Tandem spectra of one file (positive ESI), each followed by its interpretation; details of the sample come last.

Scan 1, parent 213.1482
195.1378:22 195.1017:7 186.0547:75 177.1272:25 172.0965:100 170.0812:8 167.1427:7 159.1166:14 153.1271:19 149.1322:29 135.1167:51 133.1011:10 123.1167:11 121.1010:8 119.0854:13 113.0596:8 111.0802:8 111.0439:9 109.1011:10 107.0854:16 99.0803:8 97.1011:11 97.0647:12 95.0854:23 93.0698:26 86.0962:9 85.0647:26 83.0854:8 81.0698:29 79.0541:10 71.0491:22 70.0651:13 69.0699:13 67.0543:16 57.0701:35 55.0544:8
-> Precursor loses H2O to 195.1378, 2 H2O to 177.1272, C2H4O2 to 153.1271, CH2O2 + H2O to 149.1322. Fragments with one fitting formula: 167.1427 C11H19O+, 153.1271 C10H17O+, 149.1322 C11H17+, 135.1167 C10H15+, 123.1167 C9H15+, 113.0596 C6H9O2+, 111.0802 C7H11O+, 111.0439 C6H7O2+, 109.1011 C8H13+, 107.0854 C8H11+, 99.0803 C6H11O+, 97.1011 C7H13+, 97.0647 C6H9O+, 95.0854 C7H11+, 93.0698 C7H9+, 85.0647 C5H9O+, 83.0854 C6H11+, 81.0698 C6H9+, 79.0541 C6H7+, 71.0491 C4H7O+, 69.0699 C5H9+, 67.0543 C5H7+, 57.0701 C4H9+, 55.0544 C4H7+. No formula scored well. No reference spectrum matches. Eluted at 230 s.

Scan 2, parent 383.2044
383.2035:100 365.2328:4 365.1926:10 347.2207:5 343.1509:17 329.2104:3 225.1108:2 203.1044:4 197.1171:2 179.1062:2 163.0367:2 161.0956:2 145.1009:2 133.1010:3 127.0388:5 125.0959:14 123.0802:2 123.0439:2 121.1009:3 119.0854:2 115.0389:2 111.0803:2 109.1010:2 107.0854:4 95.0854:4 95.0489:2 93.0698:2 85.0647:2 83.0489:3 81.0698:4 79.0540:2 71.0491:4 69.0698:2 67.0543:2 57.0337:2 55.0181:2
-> Fragments with one fitting formula: 145.1009 C11H13+, 133.1010 C10H13+, 127.0388 C6H7O3+, 125.0959 C8H13O+, 123.0802 C8H11O+, 123.0439 C7H7O2+, 119.0854 C9H11+, 115.0389 C5H7O3+, 111.0803 C7H11O+, 109.1010 C8H13+, 107.0854 C8H11+, 95.0854 C7H11+, 95.0489 C6H7O+, 93.0698 C7H9+, 85.0647 C5H9O+, 83.0489 C5H7O+, 81.0698 C6H9+, 79.0540 C6H7+, 71.0491 C4H7O+, 69.0698 C5H9+, 67.0543 C5H7+, 57.0337 C3H5O+, 55.0181 C3H3O+. No formula scored well. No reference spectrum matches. Eluted at 230 s.

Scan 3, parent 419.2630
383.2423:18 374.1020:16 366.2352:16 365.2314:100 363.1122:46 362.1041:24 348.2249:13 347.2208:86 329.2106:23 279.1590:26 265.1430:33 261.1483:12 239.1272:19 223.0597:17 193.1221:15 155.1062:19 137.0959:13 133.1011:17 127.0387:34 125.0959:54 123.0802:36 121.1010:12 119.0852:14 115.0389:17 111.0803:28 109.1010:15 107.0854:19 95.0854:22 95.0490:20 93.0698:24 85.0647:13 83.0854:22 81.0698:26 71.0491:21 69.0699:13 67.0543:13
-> Best ion formula, uncertain: C21H39O8+. This scan alone may not settle the call. Eluted at 231 s.
Annotated peaks: 383.2423: C21H35O6+ (2 H2O lost); 365.2314: C21H33O5+ (3 H2O lost); 347.2208: C21H31O4+ (H8O4 lost); 329.2106: C21H29O3+ (H10O5 lost); 223.0597: C11H11O5+; 193.1221: C12H17O2+; 155.1062: C9H15O2+; 137.0959: C9H13O+; 133.1011: C10H13+; 127.0387: C6H7O3+; 125.0959: C8H13O+; 123.0802: C8H11O+; 119.0852: C9H11+; 115.0389: C5H7O3+; 111.0803: C7H11O+; 109.1010: C8H13+; 107.0854: C8H11+; 95.0854: C7H11+; 95.0490: C6H7O+; 93.0698: C7H9+; 85.0647: C5H9O+; 83.0854: C6H11+; 81.0698: C6H9+; 71.0491: C4H7O+; 69.0699: C5H9+; 67.0543: C5H7+

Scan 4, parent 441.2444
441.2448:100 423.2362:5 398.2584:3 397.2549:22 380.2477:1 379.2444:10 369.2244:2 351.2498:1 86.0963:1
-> Precursor loses CO2 to 397.2549. Tentative formulas, best first: C21H38NaO8+ (score 0.67, explains 58%). The first would be C21H38O8 as [M+Na]+. Under C21H38NaO8+: main product ions: 397.2549 C20H38NaO6+, 379.2444 C20H36NaO5+, 369.2244 C18H34NaO6+, 351.2498 C19H36NaO4+. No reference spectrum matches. Eluted at 232 s.

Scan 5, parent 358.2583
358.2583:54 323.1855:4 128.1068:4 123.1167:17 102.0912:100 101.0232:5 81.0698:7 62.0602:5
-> Best ion formula, uncertain: C19H36NO5+. Eluted at 234 s.
Candidates for C19H35NO5 [M+H]+, with the chance of each: 0.12 CCCCOC(=O)CCC(=O)OC1CC(C)(C)N(CCO)C(C)(C)C1 (in silico); 0.88 none of these
Annotated peaks: 358.2583: C19H36NO5+ (precursor); 128.1068: C7H14NO+; 123.1167: C9H15+; 102.0912: C5H12NO+; 101.0232: C4H5O3+; 81.0698: C6H9+; 62.0602: C2H8NO+

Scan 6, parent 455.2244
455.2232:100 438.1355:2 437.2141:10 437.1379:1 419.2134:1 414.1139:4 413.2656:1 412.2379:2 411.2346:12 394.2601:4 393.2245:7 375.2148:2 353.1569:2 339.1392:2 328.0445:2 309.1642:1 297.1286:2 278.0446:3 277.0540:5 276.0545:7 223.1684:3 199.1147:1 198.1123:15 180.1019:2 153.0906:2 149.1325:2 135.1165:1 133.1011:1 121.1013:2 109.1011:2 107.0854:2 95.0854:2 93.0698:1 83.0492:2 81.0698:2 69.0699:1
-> Best ion formula, uncertain: C21H36NaO9+. Eluted at 235 s.
Annotated peaks: 455.2232: C21H36NaO9+ (precursor); 437.2141: C21H34NaO8+ (H2O lost); 411.2346: C20H36NaO7+ (CO2 lost); 393.2245: C20H34NaO6+ (CH2O3 lost); 375.2148: C20H32NaO5+ (CH4O4 lost); 353.1569: C16H26NaO7+; 223.1684: C14H23O2+; 153.0906: C9H13O2+; 149.1325: C11H17+; 135.1165: C10H15+; 133.1011: C10H13+; 109.1011: C8H13+; 107.0854: C8H11+; 95.0854: C7H11+; 93.0698: C7H9+; 83.0492: C5H7O+; 81.0698: C6H9+; 69.0699: C5H9+

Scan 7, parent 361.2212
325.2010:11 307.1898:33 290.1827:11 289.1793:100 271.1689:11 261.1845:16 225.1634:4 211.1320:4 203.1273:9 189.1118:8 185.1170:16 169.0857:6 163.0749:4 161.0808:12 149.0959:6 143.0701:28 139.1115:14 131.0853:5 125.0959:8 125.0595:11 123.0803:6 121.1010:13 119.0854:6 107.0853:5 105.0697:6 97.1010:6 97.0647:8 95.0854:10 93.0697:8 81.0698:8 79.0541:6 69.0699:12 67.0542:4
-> Best ion formula, uncertain: C18H33O7+. Eluted at 236 s.
Annotated peaks: 325.2010: C18H29O5+ (2 H2O lost); 307.1898: C18H27O4+ (3 H2O lost); 289.1793: C18H25O3+ (H8O4 lost); 271.1689: C18H23O2+ (H10O5 lost); 261.1845: C17H25O2+; 225.1634: C17H21+; 211.1320: C12H19O3+; 203.1273: C10H19O4+; 189.1118: C9H17O4+; 185.1170: C10H17O3+; 169.0857: C9H13O3+; 163.0749: C10H11O2+; 161.0808: C7H13O4+; 149.0959: C10H13O+; 143.0701: C7H11O3+; 139.1115: C9H15O+; 131.0853: C10H11+; 125.0959: C8H13O+; 125.0595: C7H9O2+; 123.0803: C8H11O+; 119.0854: C9H11+; 107.0853: C8H11+; 105.0697: C8H9+; 97.1010: C7H13+; 97.0647: C6H9O+; 95.0854: C7H11+; 93.0697: C7H9+; 81.0698: C6H9+; 79.0541: C6H7+; 69.0699: C5H9+; 67.0542: C5H7+

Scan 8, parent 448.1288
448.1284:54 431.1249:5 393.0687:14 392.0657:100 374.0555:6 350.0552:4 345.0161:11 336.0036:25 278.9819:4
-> Reads as metal adduct ion. Eluted at 238 s.

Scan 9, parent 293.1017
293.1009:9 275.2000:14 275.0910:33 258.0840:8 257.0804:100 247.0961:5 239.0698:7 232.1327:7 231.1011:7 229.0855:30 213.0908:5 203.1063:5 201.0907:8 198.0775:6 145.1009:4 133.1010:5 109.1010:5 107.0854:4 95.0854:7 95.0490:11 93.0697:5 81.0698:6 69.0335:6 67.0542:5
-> [M+H]+ of C15H16O6, probably Altenuene, COc1cc(O)c2c(c1)C1=CC(O)C(O)CC1(C)OC2=O. Eluted at 241 s.
Candidates for C15H16O6 [M+H]+, with the chance of each: 0.88 Altenuene, COc1cc(O)c2c(c1)C1=CC(O)C(O)CC1(C)OC2=O; 0.12 none of these
Annotated peaks: 293.1009: C15H17O6+ (precursor); 275.0910: C15H15O5+ (H2O lost); 257.0804: C15H13O4+ (2 H2O lost); 247.0961: C14H15O4+ (CH2O2 lost); 239.0698: C15H11O3+ (3 H2O lost); 231.1011: C14H15O3+ (CH2O3 lost); 229.0855: C14H13O3+ (CH2O2 + H2O lost); 213.0908: C14H13O2+ (CH4O4 lost); 203.1063: C13H15O2+ (C2H2O4 lost); 201.0907: C13H13O2+ (C2H4O4 lost); 145.1009: C11H13+; 133.1010: C10H13+; 109.1010: C8H13+; 107.0854: C8H11+; 95.0854: C7H11+; 95.0490: C6H7O+; 93.0697: C7H9+; 81.0698: C6H9+; 69.0335: C4H5O+; 67.0542: C5H7+

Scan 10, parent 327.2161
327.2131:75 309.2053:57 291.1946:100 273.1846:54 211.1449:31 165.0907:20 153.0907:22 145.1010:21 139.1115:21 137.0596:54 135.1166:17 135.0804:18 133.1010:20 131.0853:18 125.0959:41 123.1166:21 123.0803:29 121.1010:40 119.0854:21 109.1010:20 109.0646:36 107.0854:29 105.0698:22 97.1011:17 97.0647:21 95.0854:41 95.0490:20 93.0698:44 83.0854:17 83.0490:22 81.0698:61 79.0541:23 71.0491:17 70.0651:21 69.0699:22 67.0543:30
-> Precursor loses H2O to 309.2053, 2 H2O to 291.1946, 3 H2O to 273.1846. Fragments with one fitting formula: 139.1115 C9H15O+, 137.0596 C8H9O2+, 135.1166 C10H15+, 135.0804 C9H11O+, 133.1010 C10H13+, 125.0959 C8H13O+, 123.1166 C9H15+, 123.0803 C8H11O+, 119.0854 C9H11+, 109.1010 C8H13+, 109.0646 C7H9O+, 107.0854 C8H11+, 105.0698 C8H9+, 97.1011 C7H13+, 97.0647 C6H9O+, 95.0854 C7H11+, 95.0490 C6H7O+, 93.0698 C7H9+, 83.0854 C6H11+, 83.0490 C5H7O+, 81.0698 C6H9+, 79.0541 C6H7+, 71.0491 C4H7O+, 70.0651 C4H8N+, 69.0699 C5H9+, 67.0543 C5H7+. No formula scored well. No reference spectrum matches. Eluted at 241 s.

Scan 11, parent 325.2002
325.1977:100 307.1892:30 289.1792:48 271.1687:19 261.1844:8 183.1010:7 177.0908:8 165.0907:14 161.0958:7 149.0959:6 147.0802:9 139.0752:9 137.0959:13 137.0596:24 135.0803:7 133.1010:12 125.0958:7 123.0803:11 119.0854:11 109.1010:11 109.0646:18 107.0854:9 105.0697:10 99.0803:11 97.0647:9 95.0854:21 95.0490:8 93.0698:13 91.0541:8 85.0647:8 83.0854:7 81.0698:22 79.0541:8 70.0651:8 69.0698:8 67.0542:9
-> Precursor loses H2O to 307.1892, 2 H2O to 289.1792, 3 H2O to 271.1687, CH2O2 + H2O to 261.1844. Fragments with one fitting formula: 149.0959 C10H13O+, 139.0752 C8H11O2+, 137.0959 C9H13O+, 137.0596 C8H9O2+, 135.0803 C9H11O+, 133.1010 C10H13+, 125.0958 C8H13O+, 123.0803 C8H11O+, 119.0854 C9H11+, 109.1010 C8H13+, 109.0646 C7H9O+, 107.0854 C8H11+, 105.0697 C8H9+, 99.0803 C6H11O+, 97.0647 C6H9O+, 95.0854 C7H11+, 95.0490 C6H7O+, 93.0698 C7H9+, 91.0541 C7H7+, 85.0647 C5H9O+, 83.0854 C6H11+, 81.0698 C6H9+, 79.0541 C6H7+, 70.0651 C4H8N+, 69.0698 C5H9+, 67.0542 C5H7+. No formula scored well. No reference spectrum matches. Eluted at 241 s.

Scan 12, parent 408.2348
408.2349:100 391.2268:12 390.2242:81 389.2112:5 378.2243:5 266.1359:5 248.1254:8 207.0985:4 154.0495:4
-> Best ion formula, uncertain: C20H35NNaO6+. Eluted at 241 s.
Annotated peaks: 408.2349: C20H35NNaO6+ (precursor); 390.2242: C20H33NNaO5+ (H2O lost); 378.2243: C19H33NNaO5+ (CH2O lost); 266.1359: C12H21NNaO4+; 248.1254: C12H19NNaO3+; 207.0985: C10H16NaO3+; 154.0495: C7H8NO3+

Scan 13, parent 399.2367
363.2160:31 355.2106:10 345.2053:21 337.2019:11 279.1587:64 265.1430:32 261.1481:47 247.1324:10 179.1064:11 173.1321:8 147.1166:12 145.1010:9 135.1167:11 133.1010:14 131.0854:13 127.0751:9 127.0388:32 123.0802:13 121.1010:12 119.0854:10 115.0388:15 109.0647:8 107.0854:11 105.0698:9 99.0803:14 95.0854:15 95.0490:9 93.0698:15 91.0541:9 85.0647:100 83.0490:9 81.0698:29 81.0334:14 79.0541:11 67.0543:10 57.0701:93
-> Best ion formula, uncertain: C21H35O7+. Eluted at 242 s.
Annotated peaks: 363.2160: C21H31O5+ (2 H2O lost); 355.2106: C19H31O6+ (C2H4O lost); 345.2053: C21H29O4+ (3 H2O lost); 279.1587: C16H23O4+; 265.1430: C15H21O4+; 179.1064: C11H15O2+; 173.1321: C13H17+; 147.1166: C11H15+; 145.1010: C11H13+; 135.1167: C10H15+; 133.1010: C10H13+; 131.0854: C10H11+; 127.0751: C7H11O2+; 127.0388: C6H7O3+; 123.0802: C8H11O+; 119.0854: C9H11+; 115.0388: C5H7O3+; 109.0647: C7H9O+; 107.0854: C8H11+; 105.0698: C8H9+; 99.0803: C6H11O+; 95.0854: C7H11+; 95.0490: C6H7O+; 93.0698: C7H9+; 91.0541: C7H7+; 85.0647: C5H9O+; 83.0490: C5H7O+; 81.0698: C6H9+; 81.0334: C5H5O+; 79.0541: C6H7+; 67.0543: C5H7+; 57.0701: C4H9+

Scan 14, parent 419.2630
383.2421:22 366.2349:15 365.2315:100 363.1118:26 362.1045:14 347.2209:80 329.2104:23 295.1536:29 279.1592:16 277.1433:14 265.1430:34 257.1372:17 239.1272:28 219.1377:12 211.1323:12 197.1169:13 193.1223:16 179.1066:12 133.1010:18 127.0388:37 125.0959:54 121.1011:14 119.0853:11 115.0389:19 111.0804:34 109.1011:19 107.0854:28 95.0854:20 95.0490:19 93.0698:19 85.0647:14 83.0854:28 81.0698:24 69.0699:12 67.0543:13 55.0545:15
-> Best ion formula, uncertain: C21H39O8+. This scan alone may not settle the call. Eluted at 242 s.
Annotated peaks: 383.2421: C21H35O6+ (2 H2O lost); 365.2315: C21H33O5+ (3 H2O lost); 347.2209: C21H31O4+ (H8O4 lost); 329.2104: C21H29O3+ (H10O5 lost); 257.1372: C13H21O5+; 219.1377: C14H19O2+; 211.1323: C12H19O3+; 197.1169: C11H17O3+; 193.1223: C12H17O2+; 179.1066: C11H15O2+; 133.1010: C10H13+; 127.0388: C6H7O3+; 125.0959: C8H13O+; 119.0853: C9H11+; 115.0389: C5H7O3+; 111.0804: C7H11O+; 109.1011: C8H13+; 107.0854: C8H11+; 95.0854: C7H11+; 95.0490: C6H7O+; 93.0698: C7H9+; 85.0647: C5H9O+; 83.0854: C6H11+; 81.0698: C6H9+; 69.0699: C5H9+; 67.0543: C5H7+; 55.0545: C4H7+

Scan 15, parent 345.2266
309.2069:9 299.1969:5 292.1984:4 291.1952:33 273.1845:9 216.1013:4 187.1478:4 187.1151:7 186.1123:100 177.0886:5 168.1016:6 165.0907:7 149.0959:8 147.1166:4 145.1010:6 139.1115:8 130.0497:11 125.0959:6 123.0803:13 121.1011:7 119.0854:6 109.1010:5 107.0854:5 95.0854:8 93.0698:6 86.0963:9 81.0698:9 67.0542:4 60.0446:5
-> Best ion formula, uncertain: C18H33O6+. Much of the strong signal is not assigned to this ion. Eluted at 245 s.

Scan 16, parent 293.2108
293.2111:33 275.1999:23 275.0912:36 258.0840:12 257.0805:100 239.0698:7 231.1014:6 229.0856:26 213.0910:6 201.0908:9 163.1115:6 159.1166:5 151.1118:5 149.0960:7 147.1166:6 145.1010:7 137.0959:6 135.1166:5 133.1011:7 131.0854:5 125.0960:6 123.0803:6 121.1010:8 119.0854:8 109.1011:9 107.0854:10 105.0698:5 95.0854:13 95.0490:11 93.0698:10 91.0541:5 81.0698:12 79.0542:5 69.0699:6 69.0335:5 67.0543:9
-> The ion is C18H29O3+. Much of the strong signal is not assigned to this ion. Eluted at 245 s.

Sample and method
Organism or sample type: Alternaria
Mass spectrometer: Q Exactive
Preparation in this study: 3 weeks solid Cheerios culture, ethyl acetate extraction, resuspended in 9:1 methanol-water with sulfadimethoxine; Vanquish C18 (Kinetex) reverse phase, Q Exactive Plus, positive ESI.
Extract: ethyl acetate
Time: 3 weeks
Method: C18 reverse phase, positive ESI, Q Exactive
Material: fungal culture extract
Study: Chemical and Genetic Fungal Diversity
